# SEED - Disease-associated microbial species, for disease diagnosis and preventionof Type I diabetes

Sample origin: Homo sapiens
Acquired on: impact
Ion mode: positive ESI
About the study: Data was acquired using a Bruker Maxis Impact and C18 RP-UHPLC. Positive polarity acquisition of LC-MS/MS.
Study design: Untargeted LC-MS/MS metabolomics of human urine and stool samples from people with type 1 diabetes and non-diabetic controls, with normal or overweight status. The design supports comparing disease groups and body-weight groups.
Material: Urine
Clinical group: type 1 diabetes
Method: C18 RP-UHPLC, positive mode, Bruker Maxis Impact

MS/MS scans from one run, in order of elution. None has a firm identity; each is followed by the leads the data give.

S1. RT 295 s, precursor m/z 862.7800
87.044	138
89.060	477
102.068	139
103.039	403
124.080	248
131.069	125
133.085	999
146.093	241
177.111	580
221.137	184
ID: Small ions: 103.039 C4H7O3+, 89.060 C4H9O2+, 87.044 C4H7O2+.

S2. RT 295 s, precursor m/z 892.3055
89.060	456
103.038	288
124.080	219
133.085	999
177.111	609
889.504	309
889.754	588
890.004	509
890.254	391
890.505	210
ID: Small ions: 103.038 C4H7O3+, 89.060 C4H9O2+.

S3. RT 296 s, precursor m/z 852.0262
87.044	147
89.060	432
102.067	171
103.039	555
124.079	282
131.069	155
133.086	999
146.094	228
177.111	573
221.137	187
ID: Small ions: 103.039 C4H7O3+, 89.060 C4H9O2+, 87.044 C4H7O2+.
